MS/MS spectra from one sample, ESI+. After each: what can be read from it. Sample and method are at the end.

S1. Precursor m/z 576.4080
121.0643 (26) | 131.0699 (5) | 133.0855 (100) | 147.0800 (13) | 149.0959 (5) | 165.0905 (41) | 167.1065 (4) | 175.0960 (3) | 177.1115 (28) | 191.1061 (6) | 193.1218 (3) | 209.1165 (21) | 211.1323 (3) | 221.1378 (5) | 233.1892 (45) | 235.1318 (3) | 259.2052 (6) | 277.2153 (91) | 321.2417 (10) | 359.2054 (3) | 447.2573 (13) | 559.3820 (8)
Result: Tentatively Anapoe-X-114, CC(C)(C)CC(C)(C)c1ccc(OCCOCCOCCOCCOCCOCCOCCOCCO)cc1 (C30H54O9, [M+NH4]+). Elutes at 13.9 min.
Peak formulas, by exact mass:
m/z 121.0643 C8H9O+
m/z 131.0699 C6H11O3+
m/z 133.0855 C6H13O3+
m/z 147.0800 C10H11O+
m/z 149.0959 C10H13O+
m/z 165.0905 C10H13O2+
m/z 177.1115 C8H17O4+
m/z 191.1061 C12H15O2+
m/z 209.1165 C12H17O3+
m/z 221.1378 C10H21O5+
m/z 233.1892 C16H25O+
m/z 259.2052 C18H27O+
m/z 277.2153 C18H29O2+
m/z 447.2573 C22H39O9+ loss of C8H19N
m/z 559.3820 C30H55O9+ loss of NH3
Chance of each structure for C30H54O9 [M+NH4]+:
Anapoe-X-114, CC(C)(C)CC(C)(C)c1ccc(OCCOCCOCCOCCOCCOCCOCCOCCO)cc1 0.61
something else 0.39

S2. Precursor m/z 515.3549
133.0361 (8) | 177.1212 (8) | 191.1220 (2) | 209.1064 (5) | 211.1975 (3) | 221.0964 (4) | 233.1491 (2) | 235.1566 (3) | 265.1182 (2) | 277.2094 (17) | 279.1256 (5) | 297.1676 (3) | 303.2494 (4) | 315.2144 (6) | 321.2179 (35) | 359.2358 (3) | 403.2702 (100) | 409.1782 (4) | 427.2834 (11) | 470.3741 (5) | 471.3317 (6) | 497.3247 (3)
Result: The ion is C28H51O8+. This scan alone may not settle the call. Elutes at 13.9 min.

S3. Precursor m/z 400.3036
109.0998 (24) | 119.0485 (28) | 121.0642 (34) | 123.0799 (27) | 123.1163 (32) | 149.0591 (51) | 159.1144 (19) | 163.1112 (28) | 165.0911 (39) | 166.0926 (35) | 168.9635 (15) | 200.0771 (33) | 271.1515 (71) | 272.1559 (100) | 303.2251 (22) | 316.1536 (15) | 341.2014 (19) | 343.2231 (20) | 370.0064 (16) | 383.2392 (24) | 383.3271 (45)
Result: Ion formula probably C22H42NO5+. This scan alone may not settle the call. Elutes at 13.9 min.

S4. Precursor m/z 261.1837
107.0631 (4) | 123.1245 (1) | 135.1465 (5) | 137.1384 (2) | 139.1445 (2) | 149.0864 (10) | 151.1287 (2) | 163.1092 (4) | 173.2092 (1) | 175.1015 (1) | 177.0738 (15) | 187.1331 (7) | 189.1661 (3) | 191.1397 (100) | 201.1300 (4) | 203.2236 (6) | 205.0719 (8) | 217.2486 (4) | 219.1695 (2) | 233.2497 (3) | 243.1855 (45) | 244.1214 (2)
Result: The ion is C17H25O2+. This scan alone may not settle the call. Much of the strong signal is not assigned to this ion. Elutes at 14.0 min.

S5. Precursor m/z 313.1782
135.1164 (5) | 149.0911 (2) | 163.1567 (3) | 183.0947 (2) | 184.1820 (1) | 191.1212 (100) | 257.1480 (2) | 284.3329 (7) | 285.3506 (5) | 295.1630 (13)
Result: The ion is C20H25O3+. This scan alone may not settle the call. Much of the strong signal is not assigned to this ion. Elutes at 14.0 min.

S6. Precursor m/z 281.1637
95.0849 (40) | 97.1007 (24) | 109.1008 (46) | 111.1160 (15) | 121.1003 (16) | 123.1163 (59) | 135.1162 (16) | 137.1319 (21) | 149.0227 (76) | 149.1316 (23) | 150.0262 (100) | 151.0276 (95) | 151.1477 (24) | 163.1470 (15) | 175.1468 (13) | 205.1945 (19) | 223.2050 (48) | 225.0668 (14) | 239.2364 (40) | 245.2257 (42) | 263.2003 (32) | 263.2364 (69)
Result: Fragments with one fitting formula: 163.1470 C12H19+, 151.1477 C11H19+, 149.1316 C11H17+, 137.1319 C10H17+, 135.1162 C10H15+, 123.1163 C9H15+, 121.1003 C9H13+, 111.1160 C8H15+, 109.1008 C8H13+, 97.1007 C7H13+, 95.0849 C7H11+. Elutes at 14.1 min.

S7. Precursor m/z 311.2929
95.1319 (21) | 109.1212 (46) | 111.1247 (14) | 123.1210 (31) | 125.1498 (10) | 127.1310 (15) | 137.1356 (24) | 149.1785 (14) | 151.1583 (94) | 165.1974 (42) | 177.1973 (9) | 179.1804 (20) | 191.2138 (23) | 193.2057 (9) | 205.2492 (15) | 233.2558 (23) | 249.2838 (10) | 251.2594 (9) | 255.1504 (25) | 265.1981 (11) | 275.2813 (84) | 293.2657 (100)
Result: Ion formula probably C20H39O2+. Much of the strong signal is not assigned to this ion. Elutes at 14.1 min.

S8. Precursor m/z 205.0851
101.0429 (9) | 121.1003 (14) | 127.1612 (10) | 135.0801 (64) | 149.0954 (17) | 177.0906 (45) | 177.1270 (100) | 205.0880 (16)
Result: Ion formula probably C12H13O3+. Elutes at 14.2 min.
Peak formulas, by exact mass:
m/z 121.1003 C9H13+ loss of C3O3
m/z 135.0801 C9H11O+ loss of C3H2O2
m/z 149.0954 C10H13O+ loss of C2O2
m/z 177.0906 C11H13O2+ loss of CO

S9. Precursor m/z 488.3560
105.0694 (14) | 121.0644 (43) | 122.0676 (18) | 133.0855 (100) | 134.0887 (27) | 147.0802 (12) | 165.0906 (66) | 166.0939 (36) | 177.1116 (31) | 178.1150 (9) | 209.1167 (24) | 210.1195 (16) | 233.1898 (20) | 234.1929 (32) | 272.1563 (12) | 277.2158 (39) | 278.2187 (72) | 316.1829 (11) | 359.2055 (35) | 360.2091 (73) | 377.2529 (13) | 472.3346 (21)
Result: Tentatively CC(C)(C)CC(C)(C)c1ccc(OCCOCCOCCOCCOCCOCCO)cc1 (C26H46O7, [M+NH4]+). Elutes at 14.2 min.
Peak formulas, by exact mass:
m/z 105.0694 C8H9+
m/z 121.0644 C8H9O+
m/z 147.0802 C10H11O+
m/z 165.0906 C10H13O2+
m/z 209.1167 C12H17O3+
m/z 233.1898 C16H25O+
m/z 359.2055 C18H31O7+ loss of C8H19N
m/z 377.2529 C19H37O7+ loss of C7H13N
Chance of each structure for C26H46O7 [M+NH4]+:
CC(C)(C)CC(C)(C)c1ccc(OCCOCCOCCOCCOCCOCCO)cc1 0.64
something else 0.36

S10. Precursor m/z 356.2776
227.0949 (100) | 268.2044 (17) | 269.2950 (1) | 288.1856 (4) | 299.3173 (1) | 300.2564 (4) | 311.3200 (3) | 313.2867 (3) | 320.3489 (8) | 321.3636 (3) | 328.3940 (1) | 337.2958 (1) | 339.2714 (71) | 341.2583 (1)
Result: Ion formula probably C20H38NO4+. Much of the strong signal is not assigned to this ion. Elutes at 14.2 min.

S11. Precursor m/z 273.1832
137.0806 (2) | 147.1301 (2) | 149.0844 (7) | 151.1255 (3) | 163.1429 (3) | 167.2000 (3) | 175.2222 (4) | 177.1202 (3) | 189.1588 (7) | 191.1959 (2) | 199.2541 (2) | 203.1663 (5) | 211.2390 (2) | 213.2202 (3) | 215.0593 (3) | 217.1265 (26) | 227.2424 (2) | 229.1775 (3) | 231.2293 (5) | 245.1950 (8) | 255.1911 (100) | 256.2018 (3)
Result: The ion is C18H25O2+. This scan alone may not settle the call. Much of the strong signal is not assigned to this ion. Elutes at 14.3 min.

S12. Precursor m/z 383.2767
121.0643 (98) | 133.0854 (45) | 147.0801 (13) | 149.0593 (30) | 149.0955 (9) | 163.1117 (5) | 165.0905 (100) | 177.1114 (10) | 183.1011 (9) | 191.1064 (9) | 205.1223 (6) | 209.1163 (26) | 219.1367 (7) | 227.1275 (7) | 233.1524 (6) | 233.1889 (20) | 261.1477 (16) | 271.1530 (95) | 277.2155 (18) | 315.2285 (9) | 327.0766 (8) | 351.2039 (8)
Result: [M+H]+ of C22H38O5, probably Triton X-45(n=4), CC(C)(C)CC(C)(C)c1ccc(OCCOCCOCCOCCO)cc1. Elutes at 14.3 min.
Peak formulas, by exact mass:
m/z 121.0643 C8H9O+
m/z 147.0801 C10H11O+
m/z 149.0593 C9H9O2+
m/z 149.0955 C10H13O+
m/z 163.1117 C11H15O+
m/z 165.0905 C10H13O2+
m/z 183.1011 C10H15O3+
m/z 191.1064 C12H15O2+ loss of C10H24O3
m/z 205.1223 C13H17O2+ loss of C9H22O3
m/z 209.1163 C12H17O3+ loss of C10H22O2
m/z 227.1275 C12H19O4+ loss of C10H20O
m/z 233.1889 C16H25O+ from *CCOc1ccc(C(C)(C)CC(C)(C)C)cc1
m/z 271.1530 C14H23O5+ from *c1ccc(OCCOCCOCCOCCO)cc1
m/z 277.2155 C18H29O2+ from *CCOCCOc1ccc(C(C)(C)CC(C)(C)C)cc1
Chance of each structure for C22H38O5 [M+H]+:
Triton X-45(n=4), CC(C)(C)CC(C)(C)c1ccc(OCCOCCOCCOCCO)cc1 0.75
something else 0.25

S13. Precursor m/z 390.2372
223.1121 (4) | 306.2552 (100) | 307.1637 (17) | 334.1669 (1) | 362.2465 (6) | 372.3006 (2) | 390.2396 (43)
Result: The ion is C21H32N3O4+. This scan alone may not settle the call. Elutes at 14.4 min.

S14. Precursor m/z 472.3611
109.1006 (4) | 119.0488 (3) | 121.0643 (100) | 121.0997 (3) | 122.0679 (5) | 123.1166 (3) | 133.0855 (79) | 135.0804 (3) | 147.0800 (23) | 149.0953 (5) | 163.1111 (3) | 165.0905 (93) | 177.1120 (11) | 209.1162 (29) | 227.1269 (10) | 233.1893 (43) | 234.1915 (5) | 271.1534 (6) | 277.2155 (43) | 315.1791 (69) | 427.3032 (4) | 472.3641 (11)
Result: Ion C26H50NO6+, likely [M+NH4]+ of C26H46O6; structure open. Class: Benzene and substituted derivatives. Elutes at 14.5 min.
Peak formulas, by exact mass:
m/z 121.0643 C8H9O+
m/z 147.0800 C10H11O+
m/z 149.0953 C10H13O+
m/z 165.0905 C10H13O2+
m/z 209.1162 C12H17O3+
m/z 227.1269 C12H19O4+
m/z 233.1893 C16H25O+
m/z 271.1534 C14H23O5+
m/z 315.1791 C16H27O6+ loss of C10H23N
m/z 427.3032 C24H43O6+ loss of C2H7N
m/z 472.3641 C26H50NO6+ (precursor)
Chance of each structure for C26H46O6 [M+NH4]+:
CCOCCOCCOCCOCCOCCOc1ccc(C(C)(C)CC(C)(C)C)cc1 0.11
CCCCCCCC(C)(C)c1ccc(OCCOCCOCCOCCOCCO)cc1 (in silico) 0.03
something else 0.86

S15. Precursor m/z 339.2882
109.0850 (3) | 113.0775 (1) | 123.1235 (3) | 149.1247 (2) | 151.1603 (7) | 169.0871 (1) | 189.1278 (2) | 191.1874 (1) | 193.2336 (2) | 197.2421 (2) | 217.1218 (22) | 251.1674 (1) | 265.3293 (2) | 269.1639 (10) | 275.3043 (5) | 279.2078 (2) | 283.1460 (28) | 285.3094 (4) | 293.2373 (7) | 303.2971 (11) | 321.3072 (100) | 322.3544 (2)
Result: The ion is C21H39O3+. This scan alone may not settle the call. Much of the strong signal is not assigned to this ion. Elutes at 14.5 min.

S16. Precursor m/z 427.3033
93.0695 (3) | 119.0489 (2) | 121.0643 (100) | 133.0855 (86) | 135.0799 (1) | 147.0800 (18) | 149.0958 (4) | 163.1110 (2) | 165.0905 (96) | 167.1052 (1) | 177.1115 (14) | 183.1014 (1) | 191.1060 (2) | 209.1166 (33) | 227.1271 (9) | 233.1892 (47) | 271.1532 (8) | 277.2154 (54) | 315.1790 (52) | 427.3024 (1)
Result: Tentatively CC(C)(C)CC(C)(C)c1ccc(OCCOCCOCCOCCOCCO)cc1 (C24H42O6, [M+H]+). Elutes at 14.5 min.
Peak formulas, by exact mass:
m/z 121.0643 C8H9O+
m/z 147.0800 C10H11O+
m/z 165.0905 C10H13O2+
m/z 209.1166 C12H17O3+
m/z 227.1271 C12H19O4+
m/z 233.1892 C16H25O+ loss of C8H18O5
m/z 271.1532 C14H23O5+ loss of C10H20O
m/z 277.2154 C18H29O2+ loss of C6H14O4
m/z 315.1790 C16H27O6+ loss of C8H16
m/z 427.3024 C24H43O6+ (precursor)
Chance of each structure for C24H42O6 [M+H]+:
CC(C)(C)CC(C)(C)c1ccc(OCCOCCOCCOCCOCCO)cc1 0.69
CCCCCC(C)(C)c1ccc(OCCOCCOCCOCCOCCO)cc1 0.04
something else 0.27

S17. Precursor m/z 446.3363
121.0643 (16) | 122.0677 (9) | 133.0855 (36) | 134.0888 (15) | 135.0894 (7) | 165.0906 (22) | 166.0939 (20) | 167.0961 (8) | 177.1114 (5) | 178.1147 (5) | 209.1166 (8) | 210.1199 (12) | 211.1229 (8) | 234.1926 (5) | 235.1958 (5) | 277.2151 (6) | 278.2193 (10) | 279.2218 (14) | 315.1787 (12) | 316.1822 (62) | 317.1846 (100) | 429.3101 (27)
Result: Losses from the precursor: NH3 to 429.3101. Fragments with one fitting formula: 133.0855 C6H13O3+, 121.0643 C8H9O+. Possible markers: 133.0855 (polyethylene glycol unit). Elutes at 14.5 min.

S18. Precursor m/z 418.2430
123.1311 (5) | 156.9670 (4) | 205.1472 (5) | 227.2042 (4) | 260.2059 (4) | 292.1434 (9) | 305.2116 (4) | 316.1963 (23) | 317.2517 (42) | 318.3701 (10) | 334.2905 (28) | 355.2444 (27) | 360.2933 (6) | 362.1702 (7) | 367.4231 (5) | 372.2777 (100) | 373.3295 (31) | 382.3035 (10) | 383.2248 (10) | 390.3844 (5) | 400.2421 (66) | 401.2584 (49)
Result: The ion is C21H32N5O4+. This scan alone may not settle the call. Elutes at 14.6 min.

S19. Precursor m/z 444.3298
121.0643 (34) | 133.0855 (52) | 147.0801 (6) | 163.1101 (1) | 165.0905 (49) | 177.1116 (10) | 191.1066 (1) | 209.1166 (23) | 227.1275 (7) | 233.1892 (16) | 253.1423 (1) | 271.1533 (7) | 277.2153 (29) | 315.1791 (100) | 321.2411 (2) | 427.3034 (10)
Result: [M+NH4]+ of C24H42O6, probably CC(C)(C)CC(C)(C)c1ccc(OCCOCCOCCOCCOCCO)cc1. Elutes at 14.7 min.
Peak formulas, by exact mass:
m/z 121.0643 C8H9O+
m/z 147.0801 C10H11O+
m/z 165.0905 C10H13O2+
m/z 209.1166 C12H17O3+
m/z 227.1275 C12H19O4+
m/z 233.1892 C16H25O+ from *CCOc1ccc(C(C)(C)CC(C)(C)C)cc1
m/z 271.1533 C14H23O5+ loss of C10H23NO
m/z 315.1791 C16H27O6+ from *c1ccc(OCCOCCOCCOCCOCCO)cc1
m/z 427.3034 C24H43O6+ loss of NH3
Chance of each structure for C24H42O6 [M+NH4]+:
CC(C)(C)CC(C)(C)c1ccc(OCCOCCOCCOCCOCCO)cc1 0.71
CCCCCC(C)(C)c1ccc(OCCOCCOCCOCCOCCO)cc1 0.04
something else 0.25

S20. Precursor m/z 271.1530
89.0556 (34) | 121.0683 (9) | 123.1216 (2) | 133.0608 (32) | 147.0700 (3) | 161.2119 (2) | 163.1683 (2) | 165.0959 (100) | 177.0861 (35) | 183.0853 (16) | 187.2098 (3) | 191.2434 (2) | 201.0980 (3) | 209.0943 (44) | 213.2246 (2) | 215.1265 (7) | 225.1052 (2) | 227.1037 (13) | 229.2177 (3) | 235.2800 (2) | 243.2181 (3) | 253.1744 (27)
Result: The ion is C14H23O5+. This scan alone may not settle the call. Much of the strong signal is not assigned to this ion. Elutes at 14.7 min.

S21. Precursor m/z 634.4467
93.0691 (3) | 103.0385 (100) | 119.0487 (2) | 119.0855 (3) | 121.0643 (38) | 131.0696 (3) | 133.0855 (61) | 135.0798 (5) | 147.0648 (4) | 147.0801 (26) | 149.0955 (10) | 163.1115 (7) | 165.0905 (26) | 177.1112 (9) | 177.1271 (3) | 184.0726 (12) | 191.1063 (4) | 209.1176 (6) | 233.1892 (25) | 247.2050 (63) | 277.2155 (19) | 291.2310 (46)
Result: [M+NH4]+ of C33H60O10; probably Nonoxynol-9, CCCCCCCCCc1ccc(OCCOCCOCCOCCOCCOCCOCCOCCOCCO)cc1 or a near isomer. Elutes at 14.7 min.
Peak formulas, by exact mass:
m/z 103.0385 C4H7O3+
m/z 121.0643 C8H9O+
m/z 133.0855 C6H13O3+
m/z 135.0798 C9H11O+
m/z 147.0648 C6H11O4+
m/z 147.0801 C10H11O+
m/z 149.0955 C10H13O+
m/z 163.1115 C11H15O+
m/z 165.0905 C10H13O2+
m/z 177.1112 C8H17O4+
m/z 184.0726 C9H12O4+•
m/z 233.1892 C16H25O+
m/z 247.2050 C17H27O+
m/z 277.2155 C18H29O2+
m/z 291.2310 C19H31O2+
Chance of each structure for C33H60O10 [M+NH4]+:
Nonoxynol-9, CCCCCCCCCc1ccc(OCCOCCOCCOCCOCCOCCOCCOCCOCCO)cc1 0.49
CCC(C)CCC(CC)c1ccc(OCCOCCOCCOCCOCCOCCOCCOCCOCCO)cc1 0.05
CCCCCCC(C)(C)c1ccc(OCCOCCOCCOCCOCCOCCOCCOCCOCCO)cc1 0.03
something else 0.43

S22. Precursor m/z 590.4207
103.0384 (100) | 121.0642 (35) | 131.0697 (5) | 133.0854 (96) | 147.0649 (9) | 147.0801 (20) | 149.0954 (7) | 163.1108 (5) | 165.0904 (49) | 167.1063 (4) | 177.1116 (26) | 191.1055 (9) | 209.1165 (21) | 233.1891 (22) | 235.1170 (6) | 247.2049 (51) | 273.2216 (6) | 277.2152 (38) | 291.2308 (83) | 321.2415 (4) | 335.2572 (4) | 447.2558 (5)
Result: [M+NH4]+ of C31H56O9; a weak lead is CCCCCCCCCc1ccc(OCCOCCOCCOCCOCCOCCOCCOCCO)cc1 or something close to it. Elutes at 14.8 min.
Peak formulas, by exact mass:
m/z 103.0384 C4H7O3+
m/z 121.0642 C8H9O+
m/z 131.0697 C6H11O3+
m/z 147.0649 C6H11O4+
m/z 147.0801 C10H11O+
m/z 149.0954 C10H13O+
m/z 163.1108 C11H15O+
m/z 165.0904 C10H13O2+
m/z 191.1055 C12H15O2+
m/z 209.1165 C12H17O3+
m/z 233.1891 C16H25O+
m/z 235.1170 C10H19O6+
m/z 247.2049 C17H27O+
m/z 273.2216 C19H29O+
m/z 277.2152 C18H29O2+
m/z 291.2308 C19H31O2+
m/z 447.2558 C22H39O9+ loss of C9H21N
Chance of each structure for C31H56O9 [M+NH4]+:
CCCCCCCCCc1ccc(OCCOCCOCCOCCOCCOCCOCCOCCO)cc1 0.20
CCCCCCC(C)(C)c1ccc(OCCOCCOCCOCCOCCOCCOCCOCCO)cc1 0.11
something else 0.69

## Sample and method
Organism: Homo sapiens
Instrument: LTQ Orbitrap Velos
Material: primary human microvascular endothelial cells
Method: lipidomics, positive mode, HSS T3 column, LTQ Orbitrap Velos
Extract: MPLEx chloroform phase (lipids)
Treatment: mock infection
Time: 0 h
Project: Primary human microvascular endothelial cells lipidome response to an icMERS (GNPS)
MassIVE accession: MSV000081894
